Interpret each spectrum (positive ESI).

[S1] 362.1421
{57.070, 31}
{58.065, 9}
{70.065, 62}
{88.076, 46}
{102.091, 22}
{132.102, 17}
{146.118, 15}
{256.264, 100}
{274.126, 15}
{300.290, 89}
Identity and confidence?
Best ion formula, uncertain: C18H21N2O6+. What was isolated is the M+1 isotope of that ion. The spectrum may be mixed. Eluted at 0.9 min. Energy setting: 50.

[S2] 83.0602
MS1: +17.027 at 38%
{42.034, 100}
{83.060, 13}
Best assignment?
Ion formula C4H7N2+; adduct and structure open. A better scan would help confirm this. Eluted at 0.9 min. Energy setting: 50.
Peaks: 42.034 C2H4N+ (C2H3N lost); 83.060 C4H7N2+ (precursor)

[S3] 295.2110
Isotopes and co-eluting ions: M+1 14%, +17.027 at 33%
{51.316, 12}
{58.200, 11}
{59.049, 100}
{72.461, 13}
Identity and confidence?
Best ion formula, uncertain: C14H31O6+. A better scan would help confirm this. Eluted at 0.9 min. Energy setting: 50.
Peaks: 59.049 C3H7O+

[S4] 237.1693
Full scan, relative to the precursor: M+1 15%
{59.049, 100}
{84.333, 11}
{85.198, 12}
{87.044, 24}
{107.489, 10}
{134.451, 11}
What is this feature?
Ion C11H25O5+, likely [M+H]+ of C11H24O5; structure open. Class: Organooxygen compounds. Eluted at 0.9 min. Energy setting: 50.
Candidates for C11H24O5 [M+H]+, with the chance of each: 1,1-diethoxy-2-[2-(2-methoxyethoxy)ethoxy]ethane, CCOC(COCCOCCOC)OCC: 36%; none of these: 64%
Peaks: 59.049 C3H7O+; 87.044 C4H7O2+

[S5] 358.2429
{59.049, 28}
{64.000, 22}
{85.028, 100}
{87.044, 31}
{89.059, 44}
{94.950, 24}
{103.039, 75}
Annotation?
[M+NH4]+ of C15H32O8; best candidate, uncertain: COCCOCCOCCOCCOCCOCCOCCO. A better scan would help confirm this. The spectrum may be mixed. Eluted at 0.9 min. Energy setting: 50.
Candidates for C15H32O8 [M+NH4]+, with the chance of each: COCCOCCOCCOCCOCCOCCOCCO: 58%; none of these: 42%
Peaks: 59.049 C3H7O+; 85.028 C4H5O2+; 87.044 C4H7O2+; 89.059 C4H9O2+; 103.039 C4H7O3+

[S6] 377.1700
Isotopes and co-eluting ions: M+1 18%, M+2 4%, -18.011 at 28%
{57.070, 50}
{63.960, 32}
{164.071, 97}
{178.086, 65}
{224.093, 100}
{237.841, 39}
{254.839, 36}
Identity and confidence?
Best ion formula, uncertain: C19H25N2O6+. A better scan would help confirm this. Eluted at 0.9 min. Energy setting: 50.
Peaks: 57.070 C4H9+; 164.071 C9H10NO2+; 178.086 C10H12NO2+

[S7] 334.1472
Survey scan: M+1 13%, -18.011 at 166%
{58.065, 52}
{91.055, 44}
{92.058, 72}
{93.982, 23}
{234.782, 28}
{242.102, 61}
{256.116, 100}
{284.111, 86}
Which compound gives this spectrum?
Best ion formula, uncertain: C17H21N2O5+. What was isolated is the M+1 isotope of that ion. Eluted at 0.9 min. Energy setting: 50.

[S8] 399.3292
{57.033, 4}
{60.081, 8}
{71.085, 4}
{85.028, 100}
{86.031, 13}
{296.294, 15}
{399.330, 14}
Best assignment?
Ion formula C23H44NO4+; adduct and structure open. What was isolated is the M+1 isotope of that ion. Eluted at 0.9 min. Energy setting: 50.

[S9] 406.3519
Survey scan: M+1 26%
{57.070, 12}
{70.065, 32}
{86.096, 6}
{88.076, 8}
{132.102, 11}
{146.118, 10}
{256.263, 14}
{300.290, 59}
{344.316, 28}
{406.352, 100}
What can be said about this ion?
[M+H]+ of C22H47NO5; a weak lead is CCCCCCCCCCCCN(CCOCCO)CCOCCOCCO or something close to it. Class: Organonitrogen compounds. Eluted at 0.9 min. Energy setting: 50.
Candidates for C22H47NO5 [M+H]+, with the chance of each: CCCCCCCCCCCCN(CCOCCO)CCOCCOCCO: 70%; CCCCCCCCCCCCN(CCO)CCOCCOCCOCCO: 3%; none of these: 27%
Peaks: 57.070 C4H9+; 70.065 C4H8N+; 86.096 C5H12N+; 88.076 C4H10NO+; 132.102 C6H14NO2+; 146.118 C7H16NO2+; 256.263 C16H34NO+; 300.290 C18H38NO2+; 344.316 C20H42NO3+ (C2H6O2 lost); 406.352 C22H48NO5+ (precursor)

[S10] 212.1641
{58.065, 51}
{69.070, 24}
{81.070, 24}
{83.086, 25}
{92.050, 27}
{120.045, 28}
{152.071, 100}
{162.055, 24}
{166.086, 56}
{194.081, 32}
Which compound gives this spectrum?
Ion formula C12H22NO2+; adduct and structure open. The spectrum may be mixed. Eluted at 0.9 min. Energy setting: 50.

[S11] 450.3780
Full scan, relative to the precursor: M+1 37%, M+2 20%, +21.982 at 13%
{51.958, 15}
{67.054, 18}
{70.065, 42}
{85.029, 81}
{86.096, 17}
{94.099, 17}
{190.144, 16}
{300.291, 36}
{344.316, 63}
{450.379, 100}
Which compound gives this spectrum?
Best ion formula, uncertain: C24H52NO6+. Eluted at 0.9 min. Energy setting: 50.
Peaks: 67.054 C5H7+; 70.065 C4H8N+; 85.029 C4H5O2+; 86.096 C5H12N+; 190.144 C9H20NO3+; 344.316 C20H42NO3+; 450.379 C24H52NO6+ (precursor)

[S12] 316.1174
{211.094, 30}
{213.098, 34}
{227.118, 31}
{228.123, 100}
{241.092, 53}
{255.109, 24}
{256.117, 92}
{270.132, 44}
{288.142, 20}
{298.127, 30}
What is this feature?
Best ion formula, uncertain: C17H18NO5+. Another ion of the same compound would help confirm this. The spectrum may be mixed. Eluted at 0.9 min. Energy setting: 50.

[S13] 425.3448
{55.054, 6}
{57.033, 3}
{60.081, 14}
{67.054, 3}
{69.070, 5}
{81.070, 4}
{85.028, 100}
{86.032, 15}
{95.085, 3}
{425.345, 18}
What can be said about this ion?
Ion formula C25H46NO4+; adduct and structure open. Class: Fatty Acyls. What was isolated is the M+1 isotope of that ion. Eluted at 0.9 min. Energy setting: 50.

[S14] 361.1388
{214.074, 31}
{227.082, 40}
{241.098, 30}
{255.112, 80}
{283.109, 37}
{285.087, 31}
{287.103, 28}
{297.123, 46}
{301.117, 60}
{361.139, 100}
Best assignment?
Best ion formula, uncertain: C18H21N2O6+. The spectrum may be mixed. Eluted at 0.9 min. Energy setting: 50.
Peaks: 214.074 C12H10N2O2+•; 227.082 C13H11N2O2+; 241.098 C14H13N2O2+; 255.112 C15H15N2O2+; 285.087 C15H13N2O4+ (C3H8O2 lost); 287.103 C15H15N2O4+ (C3H6O2 lost); 297.123 C17H17N2O3+ (CH2O2 + H2O lost); 301.117 C16H17N2O4+ (C2H4O2 lost); 361.139 C18H21N2O6+ (precursor)

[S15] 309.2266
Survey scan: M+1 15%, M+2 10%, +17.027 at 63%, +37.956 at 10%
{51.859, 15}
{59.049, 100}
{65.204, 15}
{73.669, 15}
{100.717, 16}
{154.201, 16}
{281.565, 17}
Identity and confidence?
[M+H]+ of C15H32O6, probably PPG (5), CC(O)COC(C)COC(C)COC(C)COC(C)CO. Class: Organooxygen compounds. A better scan would help confirm this. Eluted at 0.9 min. Energy setting: 50.
Candidates for C15H32O6 [M+H]+, with the chance of each: PPG (5), CC(O)COC(C)COC(C)COC(C)COC(C)CO: 77%; CC(O)COC(C)COCC(C)OCC(C)OCC(C)O: 7%; CC(O)COCC(C)OC(C)COCC(C)OC(C)CO: 3%; none of these: 13%
Peaks: 59.049 C3H7O+

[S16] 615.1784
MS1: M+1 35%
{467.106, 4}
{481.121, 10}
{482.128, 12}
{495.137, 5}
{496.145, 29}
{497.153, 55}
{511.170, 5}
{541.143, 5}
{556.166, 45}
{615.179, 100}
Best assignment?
Tentative formulas, best first: C27H32N2NaO13+ (95% of fragment height). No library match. Eluted at 0.9 min. Energy setting: 50.

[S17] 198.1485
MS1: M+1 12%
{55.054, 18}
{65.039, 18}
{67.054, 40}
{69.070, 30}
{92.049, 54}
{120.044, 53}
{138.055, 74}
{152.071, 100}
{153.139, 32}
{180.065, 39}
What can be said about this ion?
Best ion formula, uncertain: C11H20NO2+. A better scan would help confirm this. Some main peaks are unassigned, so the spectrum may be mixed. Eluted at 0.9 min. Energy setting: 50.

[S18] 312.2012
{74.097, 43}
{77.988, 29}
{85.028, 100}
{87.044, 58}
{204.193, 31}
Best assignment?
Best ion formula, uncertain: C13H30NO7+. A better scan would help confirm this. Eluted at 0.9 min. Energy setting: 50.
Peaks: 74.097 C4H12N+; 85.028 C4H5O2+; 87.044 C4H7O2+

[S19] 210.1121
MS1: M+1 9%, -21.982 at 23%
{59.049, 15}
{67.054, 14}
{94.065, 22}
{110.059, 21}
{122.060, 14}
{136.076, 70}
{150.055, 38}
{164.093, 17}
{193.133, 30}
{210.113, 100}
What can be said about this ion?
Ion C11H16NO3+, likely [M+H]+ of C11H15NO3; structure open. Eluted at 0.9 min. Energy setting: 50.
Peaks: 59.049 C3H7O+; 67.054 C5H7+; 94.065 C6H8N+; 122.060 C7H8NO+ (C4H8O2 lost); 136.076 C8H10NO+ (C3H6O2 lost); 150.055 C8H8NO2+ (C3H8O lost); 210.113 C11H16NO3+ (precursor)

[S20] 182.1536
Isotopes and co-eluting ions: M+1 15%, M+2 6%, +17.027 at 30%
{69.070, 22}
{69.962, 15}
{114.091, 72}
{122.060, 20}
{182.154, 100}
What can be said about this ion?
Ion C11H20NO+, likely [M+H]+ of C11H19NO; structure open. Eluted at 0.9 min. Energy setting: 50.
Peaks: 69.070 C5H9+; 114.091 C6H12NO+ (C5H8 lost); 182.154 C11H20NO+ (precursor)

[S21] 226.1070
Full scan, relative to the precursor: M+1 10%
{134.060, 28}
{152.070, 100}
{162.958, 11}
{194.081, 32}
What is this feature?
Ion C11H16NO4+, likely [M+H]+ of C11H15NO4; structure open. Eluted at 0.9 min. Energy setting: 50.
Candidates for C11H15NO4 [M+H]+, with the chance of each: Etilevodopa, CCOC(=O)C(N)Cc1ccc(O)c(O)c1: 11%; none of these: 89%
Peaks: 134.060 C8H8NO+ (C3H8O3 lost); 152.070 C8H10NO2+ (C3H6O2 lost); 194.081 C10H12NO3+ (CH4O lost)

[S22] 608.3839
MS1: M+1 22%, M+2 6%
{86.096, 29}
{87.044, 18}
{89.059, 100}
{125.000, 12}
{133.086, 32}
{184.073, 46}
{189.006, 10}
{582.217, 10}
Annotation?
Fragments with one fitting formula: 133.086 C6H13O3+, 89.059 C4H9O2+, 87.044 C4H7O2+, 86.096 C5H12N+. Often a marker: 133.086 (polyethylene glycol unit), 89.059 (polyethylene glycol unit); isomers are possible. Formula: undetermined. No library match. Eluted at 0.9 min. Energy setting: 50.

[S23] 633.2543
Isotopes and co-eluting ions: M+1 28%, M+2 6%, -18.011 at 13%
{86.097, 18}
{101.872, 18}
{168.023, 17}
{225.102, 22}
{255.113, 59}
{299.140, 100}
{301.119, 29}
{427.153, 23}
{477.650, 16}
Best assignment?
Best ion formula, uncertain: C33H37N4O9+. This spectrum alone may not be enough to confirm it. Eluted at 0.9 min. Energy setting: 50.

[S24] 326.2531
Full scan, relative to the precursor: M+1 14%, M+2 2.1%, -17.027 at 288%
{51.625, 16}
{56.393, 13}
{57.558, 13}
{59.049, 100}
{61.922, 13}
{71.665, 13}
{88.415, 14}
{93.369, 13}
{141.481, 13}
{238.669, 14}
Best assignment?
Ion formula C15H36NO6+; adduct and structure open. Another ion of the same compound would help confirm this. Some main peaks are unassigned, so the spectrum may be mixed. Eluted at 0.8 min. Energy setting: 50.

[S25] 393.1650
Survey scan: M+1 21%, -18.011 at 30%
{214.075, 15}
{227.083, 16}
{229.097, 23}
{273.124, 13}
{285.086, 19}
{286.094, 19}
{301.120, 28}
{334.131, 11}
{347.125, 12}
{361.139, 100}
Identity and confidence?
Best ion formula, uncertain: C19H25N2O7+. Another ion of the same compound would help confirm this. Eluted at 0.9 min. Energy setting: 50.
Peaks: 229.097 C13H13N2O2+; 286.094 C15H14N2O4+•; 361.139 C18H21N2O6+ (CH4O lost)

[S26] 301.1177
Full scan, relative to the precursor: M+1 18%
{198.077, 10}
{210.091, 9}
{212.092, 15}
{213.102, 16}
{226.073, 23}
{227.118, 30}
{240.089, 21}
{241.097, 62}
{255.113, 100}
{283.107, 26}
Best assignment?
Ion C16H17N2O4+, likely [M+H]+ of C16H16N2O4; structure open. Eluted at 0.9 min. Energy setting: 50.
Peaks: 210.091 C14H12NO+ (C2H5NO3 lost); 212.092 C10H14NO4+ (C6H3N lost); 213.102 C13H13N2O+ (C3H4O3 lost); 226.073 C13H10N2O2+•; 227.118 C14H15N2O+ (C2H2O3 lost); 240.089 C14H12N2O2+•; 241.097 C14H13N2O2+ (C2H4O2 lost); 255.113 C15H15N2O2+ (CH2O2 lost); 283.107 C16H15N2O3+ (H2O lost)

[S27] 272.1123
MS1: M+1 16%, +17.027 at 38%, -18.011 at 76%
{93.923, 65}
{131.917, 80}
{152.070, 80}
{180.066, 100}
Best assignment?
Best ion formula, uncertain: C12H18NO6+. Eluted at 0.9 min. Energy setting: 50.
Candidates for C12H17NO6 [M+H]+, with the chance of each: 2,3-dihydroxypropyl 2-amino-3,5-dimethoxybenzoate, COc1cc(OC)c(N)c(C(=O)OCC(O)CO)c1: 15%; none of these: 85%
Peaks: 152.070 C8H10NO2+; 180.066 C9H10NO3+ (C3H8O3 lost)

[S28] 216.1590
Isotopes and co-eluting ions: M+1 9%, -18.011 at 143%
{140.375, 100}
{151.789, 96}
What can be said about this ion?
Best ion formula, uncertain: C11H22NO3+. A better scan would help confirm this. Eluted at 0.9 min. Energy setting: 50.

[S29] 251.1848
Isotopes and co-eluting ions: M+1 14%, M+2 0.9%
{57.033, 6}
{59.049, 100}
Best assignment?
[M+H]+ of C12H26O5; best candidate, uncertain: Tetrapropylene glycol, CC(O)COC(C)COC(C)COC(C)CO. Class: Organooxygen compounds. Eluted at 0.9 min. Energy setting: 50.
Candidates for C12H26O5 [M+H]+, with the chance of each: Tetrapropylene glycol, CC(O)COC(C)COC(C)COC(C)CO: 52%; CC(O)COCC(C)OC(C)COCC(C)O: 7%; 1-[2-[2-(2-hydroxypropoxy)propoxy]propoxy]propan-2-ol, CC(O)COCC(C)OCC(C)OCC(C)O: 6%; 3-[3-[3-(3-hydroxypropoxy)propoxy]propoxy]propan-1-ol, OCCCOCCCOCCCOCCCO: 4%; none of these: 31%
Peaks: 57.033 C3H5O+; 59.049 C3H7O+

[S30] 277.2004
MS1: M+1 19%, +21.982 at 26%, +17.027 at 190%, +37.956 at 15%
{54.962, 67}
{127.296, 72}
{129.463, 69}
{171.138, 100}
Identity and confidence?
Ion formula C14H29O5+; adduct and structure open. A better scan would help confirm this. Some main peaks are unassigned, so the spectrum may be mixed. Eluted at 0.9 min. Energy setting: 50.

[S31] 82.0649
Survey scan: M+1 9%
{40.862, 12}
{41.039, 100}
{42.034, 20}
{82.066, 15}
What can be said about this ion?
Ion formula C5H8N+; adduct and structure open. Eluted at 0.9 min. Energy setting: 50.
Peaks: 41.039 C3H5+ (C2H3N lost); 42.034 C2H4N+ (C3H4 lost)

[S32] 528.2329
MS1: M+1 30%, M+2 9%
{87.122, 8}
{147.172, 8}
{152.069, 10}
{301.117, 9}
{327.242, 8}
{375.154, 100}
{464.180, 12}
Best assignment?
Best ion formula, uncertain: C27H34N3O8+. A better scan would help confirm this. Eluted at 0.9 min. Energy setting: 50.
Peaks: 152.069 C8H10NO2+; 327.242 C21H31N2O+; 375.154 C19H23N2O6+

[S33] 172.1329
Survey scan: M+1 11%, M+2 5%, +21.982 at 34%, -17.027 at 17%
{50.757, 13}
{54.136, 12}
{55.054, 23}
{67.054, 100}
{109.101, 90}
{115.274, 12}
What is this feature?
Ion formula C9H18NO2+; adduct and structure open. Eluted at 0.9 min. Energy setting: 50.
Peaks: 55.054 C4H7+; 67.054 C5H7+; 109.101 C8H13+ (CH5NO2 lost)

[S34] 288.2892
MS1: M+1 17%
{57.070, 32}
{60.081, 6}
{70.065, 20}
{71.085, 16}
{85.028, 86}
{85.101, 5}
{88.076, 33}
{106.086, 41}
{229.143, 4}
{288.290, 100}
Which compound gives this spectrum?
Ion formula C17H38NO2+; adduct and structure open. Class: Fatty Acyls. Eluted at 0.9 min. Energy setting: 50.
Peaks: 57.070 C4H9+; 71.085 C5H11+; 85.101 C6H13+; 288.290 C17H38NO2+ (precursor)

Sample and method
Species: Homo sapiens (uninfected)
Acquired on: Thermo Orbitrap Exploris 240
Dose: 41 µM
Time: 12 h
Material: red blood cells
Health: uninfected
Sample: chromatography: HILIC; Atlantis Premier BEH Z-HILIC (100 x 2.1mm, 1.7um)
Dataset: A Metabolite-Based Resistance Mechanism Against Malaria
